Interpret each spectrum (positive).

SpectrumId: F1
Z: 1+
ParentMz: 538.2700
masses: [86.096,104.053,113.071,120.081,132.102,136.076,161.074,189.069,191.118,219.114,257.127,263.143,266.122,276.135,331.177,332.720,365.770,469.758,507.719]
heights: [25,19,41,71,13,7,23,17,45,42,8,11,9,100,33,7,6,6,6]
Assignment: Tentative composition C25H40N5O6S+. (p = 0.73). RT 283 s.
Assigned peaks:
331.177 = C17H23N4O3+
276.135 = C16H20O4+•
263.143 = C19H19O+
219.114 = C12H15N2O2+
191.118 = C11H15N2O+
161.074 = C6H13N2OS+
136.076 = C8H10NO+
132.102 = C6H14NO2+
120.081 = C8H10N+
113.071 = C5H9N2O+
104.053 = C4H10NS+
86.096 = C5H12N+

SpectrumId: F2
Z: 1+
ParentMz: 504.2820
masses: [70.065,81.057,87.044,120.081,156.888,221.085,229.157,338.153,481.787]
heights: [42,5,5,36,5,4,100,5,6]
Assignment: Ion C25H38N5O6+, likely [M+H]+ of C25H37N5O6; structure open. (p = 0.74). RT 291 s.
Structure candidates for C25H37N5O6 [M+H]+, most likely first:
CC(C)CC(NC(=O)C1CCCN1C(=O)C(CCC(N)=O)NC(=O)C(N)Cc1ccccc1)C(=O)O (in silico), p=7%
CC(C)CC(NC(=O)C1CCCN1C(=O)C(Cc1ccccc1)NC(=O)C(N)CCC(N)=O)C(=O)O (in silico), p=3%
CCC(C)C(NC(=O)C1CCCN1C(=O)C(CCC(N)=O)NC(=O)C(N)Cc1ccccc1)C(=O)O (in silico), p=3%
CCC(C)C(NC(=O)C1CCCN1C(=O)C(Cc1ccccc1)NC(=O)C(N)CCC(N)=O)C(=O)O (in silico), p=3%
other, p=84%
Assigned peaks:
229.157 = C14H19N3+•
120.081 = C8H10N+
87.044 = C4H7O2+
70.065 = C4H8N+

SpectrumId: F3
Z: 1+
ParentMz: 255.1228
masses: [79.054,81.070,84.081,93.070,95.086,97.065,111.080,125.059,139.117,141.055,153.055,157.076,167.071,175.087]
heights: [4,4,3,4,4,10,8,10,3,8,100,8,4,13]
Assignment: Ion C13H19O5+, likely [M+H]+ of C13H18O5; structure open. (p = 0.72). RT 293 s.
Assigned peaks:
153.055 = C8H9O3+ (C5H10O2 lost)
141.055 = C7H9O3+ (C6H10O2 lost)
125.059 = C7H9O2+ (C6H10O3 lost)
111.080 = C7H11O+ (C6H8O4 lost)
97.065 = C6H9O+ (C7H10O4 lost)

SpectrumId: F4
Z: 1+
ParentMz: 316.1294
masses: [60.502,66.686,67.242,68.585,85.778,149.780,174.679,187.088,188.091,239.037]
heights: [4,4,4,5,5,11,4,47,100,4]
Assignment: Ion C16H18N3O4+, likely [M+H]+ of C16H17N3O4; structure open. (p = 0.80). RT 297 s.
Assigned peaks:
188.091 = C8H14NO4+ (C8H4N2 lost)

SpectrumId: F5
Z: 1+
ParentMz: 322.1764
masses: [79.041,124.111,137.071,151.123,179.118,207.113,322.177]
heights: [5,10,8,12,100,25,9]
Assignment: Ion C16H24N3O4+, likely [M+H]+ of C16H23N3O4; structure open. Class: Carboxylic acids and derivatives. (p = 0.77). RT 298 s.
Assigned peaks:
322.177 = precursor
207.113 = C11H15N2O2+ (C5H9NO2 lost)
179.118 = C10H15N2O+ (C6H9NO3 lost)
151.123 = C9H15N2+ (C7H9NO4 lost)
137.071 = C7H9N2O+ (C9H15NO3 lost)
124.111 = C8H14N+ (C8H10N2O4 lost)

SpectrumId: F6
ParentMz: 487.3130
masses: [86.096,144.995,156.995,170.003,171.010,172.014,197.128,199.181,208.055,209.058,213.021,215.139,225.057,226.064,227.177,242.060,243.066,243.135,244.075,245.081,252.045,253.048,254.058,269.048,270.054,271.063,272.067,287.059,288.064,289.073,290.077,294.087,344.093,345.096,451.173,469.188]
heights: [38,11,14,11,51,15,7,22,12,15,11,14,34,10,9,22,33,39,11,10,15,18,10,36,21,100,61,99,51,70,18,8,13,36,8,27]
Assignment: Composition C23H43N4O7+; not identified further. This scan alone may not settle the call. Some main peaks are unassigned, so the spectrum may be mixed. RT 299 s.

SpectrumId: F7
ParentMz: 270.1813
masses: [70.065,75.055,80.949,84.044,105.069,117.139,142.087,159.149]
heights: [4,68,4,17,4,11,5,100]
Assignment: Tentative composition C13H24N3O3+. (p = 0.55). RT 316 s.
Assigned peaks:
159.149 = C8H19N2O+ (C5H5NO2 lost)
142.087 = C7H12NO2+ (C6H12N2O lost)
117.139 = C6H17N2+ (C7H7NO3 lost)
105.069 = C8H9+ (C5H15N3O3 lost)
84.044 = C4H6NO+ (C9H18N2O2 lost)
75.055 = C2H7N2O+ (C11H17NO2 lost)
70.065 = C4H8N+

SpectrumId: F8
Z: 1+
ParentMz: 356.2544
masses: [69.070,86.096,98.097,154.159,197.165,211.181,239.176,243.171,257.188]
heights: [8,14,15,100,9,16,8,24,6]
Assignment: Ion C18H34N3O4+, likely [M+H]+ of C18H33N3O4; structure open. Class: Carboxylic acids and derivatives. (p = 0.79). RT 333 s.
Assigned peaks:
243.171 = C12H23N2O3+ (C6H11NO lost)
239.176 = C13H23N2O2+ (C5H11NO2 lost)
211.181 = C12H23N2O+ (C6H11NO3 lost)
197.165 = C11H21N2O+ (C7H13NO3 lost)
154.159 = C10H20N+
98.097 = C6H12N+
86.096 = C5H12N+
69.070 = C5H9+

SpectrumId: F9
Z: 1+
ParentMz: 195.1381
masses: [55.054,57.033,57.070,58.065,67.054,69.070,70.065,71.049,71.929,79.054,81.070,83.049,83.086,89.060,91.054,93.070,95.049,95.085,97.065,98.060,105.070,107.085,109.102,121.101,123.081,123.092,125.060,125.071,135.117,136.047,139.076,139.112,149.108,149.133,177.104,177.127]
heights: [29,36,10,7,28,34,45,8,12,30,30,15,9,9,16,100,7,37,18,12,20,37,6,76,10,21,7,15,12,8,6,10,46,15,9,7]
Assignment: Precursor loses CH2O2 to 149.133, C2H4O2 to 135.117. By mass alone: 149.133 C11H17+, 149.108 C9H13N2+, 139.112 C9H15O+, 139.076 C8H11O2+, 135.117 C10H15+, 125.071 C6H9N2O+, 123.092 C7H11N2+, 121.101 C9H13+, 107.085 C8H11+, 105.070 C8H9+, 97.065 C6H9O+, 95.085 C7H11+, 95.049 C6H7O+, 93.070 C7H9+, 91.054 C7H7+, 89.060 C4H9O2+, 83.086 C6H11+, 83.049 C5H7O+, 81.070 C6H9+, 79.054 C6H7+, 71.049 C4H7O+, 69.070 C5H9+, 67.054 C5H7+, 58.065 C3H8N+, 57.070 C4H9+, 57.033 C3H5O+, 55.054 C4H7+. Commonly read as 91.054 (benzyl or tropylium), though other structures fit. RT 353 s.

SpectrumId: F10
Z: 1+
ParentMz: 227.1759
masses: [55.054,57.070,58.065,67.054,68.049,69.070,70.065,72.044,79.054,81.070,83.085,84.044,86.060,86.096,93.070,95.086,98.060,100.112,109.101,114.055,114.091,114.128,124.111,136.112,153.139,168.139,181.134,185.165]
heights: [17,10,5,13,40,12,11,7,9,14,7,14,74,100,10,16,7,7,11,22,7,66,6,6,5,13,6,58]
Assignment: Ion C12H23N2O2+, likely [M+H]+ of C12H22N2O2; structure open. Class: Carboxylic acids and derivatives. (p = 0.86). RT 366 s.
Structure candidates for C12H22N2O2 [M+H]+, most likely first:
Cyclo(L-leucyl-leucyl), CC(C)CC1NC(=O)C(CC(C)C)NC1=O, p=48%
Cyclo-(Leu-Ile), CCC(C)C1N=C(O)C(CC(C)C)N=C1O, p=4%
other, p=48%
Assigned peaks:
185.165 = C10H21N2O+ (C2H2O lost)
181.134 = C10H17N2O+ (C2H6O lost)
168.139 = C10H18NO+ (C2H5NO lost)
153.139 = C9H17N2+ (C3H6O2 lost)
136.112 = C9H14N+ (C3H9NO2 lost)
124.111 = C8H14N+ (C4H9NO2 lost)
114.128 = C7H16N+ (C5H7NO2 lost)
114.091 = C6H12NO+ (C6H11NO lost)
114.055 = C5H8NO2+ (C7H15N lost)
109.101 = C8H13+ (C4H10N2O2 lost)
100.112 = C6H14N+ (C6H9NO2 lost)
98.060 = C5H8NO+ (C7H15NO lost)
95.086 = C7H11+ (C5H12N2O2 lost)
93.070 = C7H9+ (C5H14N2O2 lost)
86.096 = C5H12N+ (C7H11NO2 lost)
86.060 = C4H8NO+ (C8H15NO lost)
84.044 = C4H6NO+ (C8H17NO lost)
83.085 = C6H11+ (C6H12N2O2 lost)
81.070 = C6H9+ (C6H14N2O2 lost)
79.054 = C6H7+ (C6H16N2O2 lost)
72.044 = C3H6NO+ (C9H17NO lost)
70.065 = C4H8N+ (C8H15NO2 lost)
69.070 = C5H9+ (C7H14N2O2 lost)
68.049 = C4H6N+ (C8H17NO2 lost)
67.054 = C5H7+ (C7H16N2O2 lost)
58.065 = C3H8N+ (C9H15NO2 lost)
57.070 = C4H9+ (C8H14N2O2 lost)
55.054 = C4H7+ (C8H16N2O2 lost)

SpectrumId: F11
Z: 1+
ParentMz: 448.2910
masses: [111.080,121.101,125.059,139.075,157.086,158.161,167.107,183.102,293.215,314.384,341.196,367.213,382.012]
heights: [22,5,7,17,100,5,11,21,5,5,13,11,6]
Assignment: Ion C22H42NO8+, likely [M+NH4]+ of C22H38O8; structure open. (p = 0.82). RT 372 s.
Assigned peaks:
367.213 = C20H31O6+ (C2H11NO2 lost)
183.102 = C10H15O3+
167.107 = C10H15O2+
157.086 = C8H13O3+
139.075 = C8H11O2+
125.059 = C7H9O2+
121.101 = C9H13+
111.080 = C7H11O+

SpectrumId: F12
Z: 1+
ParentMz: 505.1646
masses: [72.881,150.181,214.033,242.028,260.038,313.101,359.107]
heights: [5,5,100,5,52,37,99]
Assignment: Precursor loses C6H10O4 to 359.107. Ranked ion formulas (unconfirmed): C24H29N2O8S+ 0.29. RT 414 s.

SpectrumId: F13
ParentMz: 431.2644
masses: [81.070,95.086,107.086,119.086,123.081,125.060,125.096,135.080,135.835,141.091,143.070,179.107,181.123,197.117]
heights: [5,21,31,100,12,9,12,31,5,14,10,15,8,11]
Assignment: Ranked ion formulas (unconfirmed): C22H39O8+ 0.90. The first would be C22H38O8 as [M+H]+. If C22H39O8+: fragment formulas: 197.117 C11H17O3+, 181.123 C11H17O2+, 179.107 C11H15O2+, 143.070 C7H11O3+, 141.091 C8H13O2+, 135.080 C9H11O+, 125.096 C8H13O+, 125.060 C7H9O2+, 123.081 C8H11O+, 119.086 C9H11+, 107.086 C8H11+, 95.086 C7H11+, 81.070 C6H9+. RT 444 s.

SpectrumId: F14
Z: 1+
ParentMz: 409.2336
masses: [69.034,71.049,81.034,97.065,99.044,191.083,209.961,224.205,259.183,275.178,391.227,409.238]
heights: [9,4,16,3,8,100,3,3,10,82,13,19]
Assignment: By mass alone: 99.044 C5H7O2+, 81.034 C5H5O+, 69.034 C4H5O+. RT 460 s.

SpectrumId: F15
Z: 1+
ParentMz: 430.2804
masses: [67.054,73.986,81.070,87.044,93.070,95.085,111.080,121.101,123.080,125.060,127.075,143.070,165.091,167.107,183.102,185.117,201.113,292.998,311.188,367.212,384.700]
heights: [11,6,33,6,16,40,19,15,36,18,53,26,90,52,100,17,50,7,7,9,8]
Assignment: Tentative composition C22H40NO7+. (p = 0.89). RT 474 s.
Assigned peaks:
367.212 = C20H31O6+ (C2H9NO lost)
201.113 = C10H17O4+
185.117 = C10H17O3+
183.102 = C10H15O3+
167.107 = C10H15O2+
165.091 = C10H13O2+
143.070 = C7H11O3+
127.075 = C7H11O2+
125.060 = C7H9O2+
123.080 = C8H11O+
121.101 = C9H13+
111.080 = C7H11O+
95.085 = C7H11+
93.070 = C7H9+
87.044 = C4H7O2+
81.070 = C6H9+
67.054 = C5H7+

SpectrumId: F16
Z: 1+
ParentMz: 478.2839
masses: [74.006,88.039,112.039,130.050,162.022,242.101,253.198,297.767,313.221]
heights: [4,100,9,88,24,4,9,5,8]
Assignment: By mass alone: 130.050 C5H8NO3+, 112.039 C5H6NO2+, 88.039 C3H6NO2+. Ranked ion formulas (unconfirmed): C23H44NO7S+ 0.37. RT 503 s.

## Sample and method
Species: Amycolatopsis japonicum
MS platform: Orbitrap ID-X
Preparation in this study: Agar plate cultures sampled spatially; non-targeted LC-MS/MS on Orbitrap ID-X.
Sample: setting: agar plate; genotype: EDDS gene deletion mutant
Dataset: Spatial Metabolomics of Amycolatopsis japonicum and different soil strain interactions
Repository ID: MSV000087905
